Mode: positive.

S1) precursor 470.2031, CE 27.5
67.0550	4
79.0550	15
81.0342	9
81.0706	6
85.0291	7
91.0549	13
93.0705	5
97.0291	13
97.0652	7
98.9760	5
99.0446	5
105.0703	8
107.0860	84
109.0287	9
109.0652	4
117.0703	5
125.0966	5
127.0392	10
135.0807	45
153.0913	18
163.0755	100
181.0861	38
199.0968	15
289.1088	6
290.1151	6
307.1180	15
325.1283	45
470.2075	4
Low-mass fragments fit 153.0913 C9H13O2+, 135.0807 C9H11O+, 127.0392 C6H7O3+, 117.0703 C9H9+, 109.0287 C6H5O2+, 107.0860 C8H11+, 105.0703 C8H9+, 99.0446 C5H7O2+, 97.0652 C6H9O+.

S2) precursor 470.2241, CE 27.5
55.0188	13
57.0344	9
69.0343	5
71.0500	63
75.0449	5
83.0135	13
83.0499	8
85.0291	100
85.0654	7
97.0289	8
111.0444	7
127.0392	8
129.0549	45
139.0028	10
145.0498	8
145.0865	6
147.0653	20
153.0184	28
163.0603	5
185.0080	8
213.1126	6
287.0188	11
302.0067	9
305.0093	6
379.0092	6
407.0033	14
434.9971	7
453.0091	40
Low-mass fragments fit 147.0653 C6H11O4+, 145.0865 C7H13O3+, 145.0498 C6H9O4+, 129.0549 C6H9O3+, 127.0392 C6H7O3+, 111.0444 C6H7O2+, 97.0289 C5H5O2+.

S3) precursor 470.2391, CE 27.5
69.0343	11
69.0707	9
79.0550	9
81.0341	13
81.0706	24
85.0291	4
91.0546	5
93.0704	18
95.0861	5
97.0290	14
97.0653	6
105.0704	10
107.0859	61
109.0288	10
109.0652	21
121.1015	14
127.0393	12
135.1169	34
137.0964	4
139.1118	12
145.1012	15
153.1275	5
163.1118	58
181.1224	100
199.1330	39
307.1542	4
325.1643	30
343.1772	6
Ion formula probably C23H36NO9+.
Assigned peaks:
  69.0343 C4H5O+
  69.0707 C5H9+
  79.0550 C6H7+
  81.0341 C5H5O+
  81.0706 C6H9+
  91.0546 C7H7+
  93.0704 C7H9+
  95.0861 C7H11+
  97.0290 C5H5O2+
  97.0653 C6H9O+
  105.0704 C8H9+
  107.0859 C8H11+
  109.0288 C6H5O2+
  109.0652 C7H9O+
  121.1015 C9H13+
  127.0393 C6H7O3+
  135.1169 C10H15+
  137.0964 C9H13O+
  139.1118 C9H15O+
  145.1012 C11H13+
  153.1275 C10H17O+
  163.1118 C11H15O+
  181.1224 C11H17O2+
  199.1330 C11H19O3+
  307.1542 C17H23O5+
  325.1643 C17H25O6+

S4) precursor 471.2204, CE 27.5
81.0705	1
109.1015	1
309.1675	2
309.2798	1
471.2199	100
Ion formula probably C21H36NaO10+.
Assigned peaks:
  81.0705 C6H9+
  109.1015 C8H13+
  309.1675 C15H26NaO5+
  471.2199 C21H36NaO10+ (precursor)

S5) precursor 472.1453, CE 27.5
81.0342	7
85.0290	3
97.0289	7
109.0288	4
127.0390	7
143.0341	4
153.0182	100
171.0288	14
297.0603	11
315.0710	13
C20H26NO12+; most likely C20H22O12 as [M+NH4]+. No structure assigned.
Candidates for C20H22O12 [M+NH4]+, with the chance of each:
  COc1cc(OC2OC(COC(=O)c3cc(O)c(O)c(O)c3)C(O)C(O)C2O)ccc1O 0.19
  other 0.81
Assigned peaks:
  81.0342 C5H5O+
  97.0289 C5H5O2+
  109.0288 C6H5O2+
  127.0390 C6H7O3+
  143.0341 C6H7O4+
  153.0182 C7H5O4+
  171.0288 C7H7O5+
  297.0603 C13H13O8+
  315.0710 C13H15O9+

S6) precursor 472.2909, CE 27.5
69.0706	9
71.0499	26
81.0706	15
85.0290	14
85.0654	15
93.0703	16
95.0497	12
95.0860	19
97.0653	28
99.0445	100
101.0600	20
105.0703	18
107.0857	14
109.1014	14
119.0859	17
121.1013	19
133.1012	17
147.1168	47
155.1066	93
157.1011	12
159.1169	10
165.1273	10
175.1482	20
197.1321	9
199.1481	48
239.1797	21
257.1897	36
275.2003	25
C24H42NO8+; most likely C24H38O8 as [M+NH4]+. No structure assigned.
Assigned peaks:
  69.0706 C5H9+
  71.0499 C4H7O+
  81.0706 C6H9+
  85.0290 C4H5O2+
  85.0654 C5H9O+
  93.0703 C7H9+
  95.0497 C6H7O+
  95.0860 C7H11+
  97.0653 C6H9O+
  99.0445 C5H7O2+
  101.0600 C5H9O2+
  105.0703 C8H9+
  107.0857 C8H11+
  109.1014 C8H13+
  119.0859 C9H11+
  121.1013 C9H13+
  133.1012 C10H13+
  147.1168 C11H15+
  155.1066 C9H15O2+
  157.1011 C12H13+
  159.1169 C12H15+
  165.1273 C11H17O+
  175.1482 C13H19+
  197.1321 C15H17+
  199.1481 C15H19+
  239.1797 C18H23+
  257.1897 C18H25O+
  275.2003 C18H27O2+

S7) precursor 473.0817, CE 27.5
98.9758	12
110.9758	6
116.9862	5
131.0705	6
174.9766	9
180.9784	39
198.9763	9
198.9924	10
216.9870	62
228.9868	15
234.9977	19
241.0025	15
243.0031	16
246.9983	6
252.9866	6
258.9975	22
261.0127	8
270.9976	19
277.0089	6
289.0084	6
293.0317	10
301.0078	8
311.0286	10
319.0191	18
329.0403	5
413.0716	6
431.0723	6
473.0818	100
Losses from the precursor: C6H10O5 to 311.0286. Low-mass fragments fit 131.0705 C6H11O3+.

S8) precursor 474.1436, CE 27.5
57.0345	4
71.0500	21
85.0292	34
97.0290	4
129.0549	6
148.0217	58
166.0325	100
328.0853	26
Losses from the precursor: C6H10O4 to 328.0853. Low-mass fragments fit 129.0549 C6H9O3+.

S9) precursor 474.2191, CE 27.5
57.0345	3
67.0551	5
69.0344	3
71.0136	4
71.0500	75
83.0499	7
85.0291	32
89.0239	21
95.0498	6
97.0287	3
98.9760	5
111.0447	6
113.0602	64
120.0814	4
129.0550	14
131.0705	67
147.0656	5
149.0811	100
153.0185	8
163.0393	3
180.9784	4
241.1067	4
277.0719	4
Low-mass fragments fit 149.0811 C6H13O4+, 131.0705 C6H11O3+, 129.0550 C6H9O3+, 113.0602 C6H9O2+, 111.0447 C6H7O2+, 89.0239 C3H5O3+.

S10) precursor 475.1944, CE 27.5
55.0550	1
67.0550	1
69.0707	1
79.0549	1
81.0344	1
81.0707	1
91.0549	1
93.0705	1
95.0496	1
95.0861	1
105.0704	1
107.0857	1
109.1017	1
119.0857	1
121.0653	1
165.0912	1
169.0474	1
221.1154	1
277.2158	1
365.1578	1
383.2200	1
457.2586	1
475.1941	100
Ion formula probably C23H32NaO9+.
Assigned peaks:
  55.0550 C4H7+
  67.0550 C5H7+
  69.0707 C5H9+
  79.0549 C6H7+
  81.0344 C5H5O+
  81.0707 C6H9+
  91.0549 C7H7+
  93.0705 C7H9+
  95.0496 C6H7O+
  95.0861 C7H11+
  105.0704 C8H9+
  107.0857 C8H11+
  109.1017 C8H13+
  119.0857 C9H11+
  121.0653 C8H9O+
  165.0912 C10H13O2+
  169.0474 C6H10NaO4+
  221.1154 C11H18NaO3+
  277.2158 C18H29O2+
  365.1578 C17H26NaO7+
  475.1941 C23H32NaO9+ (precursor)

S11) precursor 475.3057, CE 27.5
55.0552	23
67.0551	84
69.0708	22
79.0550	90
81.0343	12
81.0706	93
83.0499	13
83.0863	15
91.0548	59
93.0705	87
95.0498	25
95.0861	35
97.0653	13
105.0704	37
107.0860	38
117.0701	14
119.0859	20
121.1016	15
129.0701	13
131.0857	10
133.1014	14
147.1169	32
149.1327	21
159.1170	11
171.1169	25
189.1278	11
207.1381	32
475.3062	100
Ion formula probably C28H43O6+.
Assigned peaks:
  55.0552 C4H7+
  67.0551 C5H7+
  69.0708 C5H9+
  79.0550 C6H7+
  81.0343 C5H5O+
  81.0706 C6H9+
  83.0499 C5H7O+
  83.0863 C6H11+
  91.0548 C7H7+
  93.0705 C7H9+
  95.0498 C6H7O+
  95.0861 C7H11+
  97.0653 C6H9O+
  105.0704 C8H9+
  107.0860 C8H11+
  117.0701 C9H9+
  119.0859 C9H11+
  121.1016 C9H13+
  129.0701 C10H9+
  131.0857 C10H11+
  133.1014 C10H13+
  147.1169 C11H15+
  149.1327 C11H17+
  159.1170 C12H15+
  171.1169 C13H15+
  189.1278 C13H17O+
  207.1381 C13H19O2+
  475.3062 C28H43O6+ (precursor)

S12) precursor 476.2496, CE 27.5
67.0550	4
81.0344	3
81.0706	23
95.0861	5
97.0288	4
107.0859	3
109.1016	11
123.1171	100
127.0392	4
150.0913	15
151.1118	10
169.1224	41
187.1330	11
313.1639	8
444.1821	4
Ion formula probably C22H38NO10+.
Assigned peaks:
  67.0550 C5H7+
  81.0706 C6H9+
  95.0861 C7H11+
  109.1016 C8H13+
  123.1171 C9H15+
  150.0913 C9H12NO+
  151.1118 C10H15O+
  169.1224 C10H17O2+
  187.1330 C10H19O3+
  313.1639 C16H25O6+

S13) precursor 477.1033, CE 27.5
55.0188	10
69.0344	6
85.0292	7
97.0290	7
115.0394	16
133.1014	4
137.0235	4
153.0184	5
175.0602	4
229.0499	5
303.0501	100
Tentatively CC(=O)OC1C(Oc2c(-c3ccc(O)c(O)c3)oc3cc(O)cc(O)c3c2=O)OC(CO)C1O or a related isomer (C22H20O12, [M+H]+). Class: Flavonoids.
Assigned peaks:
  55.0188 C3H3O+
  69.0344 C4H5O+
  85.0292 C4H5O2+
  97.0290 C5H5O2+
  115.0394 C5H7O3+
  153.0184 C7H5O4+
  229.0499 C13H9O4+
  303.0501 C15H11O7+

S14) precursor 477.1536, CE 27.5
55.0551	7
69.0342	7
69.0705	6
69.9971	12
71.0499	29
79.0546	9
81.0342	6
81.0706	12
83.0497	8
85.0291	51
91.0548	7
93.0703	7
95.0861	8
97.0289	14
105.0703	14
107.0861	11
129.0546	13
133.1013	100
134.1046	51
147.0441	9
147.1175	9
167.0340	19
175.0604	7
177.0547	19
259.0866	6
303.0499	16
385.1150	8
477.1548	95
Low-mass fragments fit 133.1013 C10H13+, 129.0546 C6H9O3+, 107.0861 C8H11+, 105.0703 C8H9+, 97.0289 C5H5O2+, 95.0861 C7H11+, 93.0703 C7H9+, 91.0548 C7H7+, 83.0497 C5H7O+, 79.0546 C6H7+, 69.0705 C5H9+.

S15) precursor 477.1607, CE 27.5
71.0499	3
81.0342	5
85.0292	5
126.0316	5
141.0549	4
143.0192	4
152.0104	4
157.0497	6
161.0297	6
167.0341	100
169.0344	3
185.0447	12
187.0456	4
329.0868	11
Ion formula probably C20H29O13+.
Assigned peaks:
  81.0342 C5H5O+
  85.0292 C4H5O2+
  157.0497 C7H9O4+
  167.0341 C8H7O4+
  185.0447 C8H9O5+
  187.0456 C4H11O8+
  329.0868 C14H17O9+

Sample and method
Study organism: Bergenia purpurascens
MS platform: Q Exactive
Title: Reference metabolome of Bergenia purpurascens, several tissues, redundant spectra removed
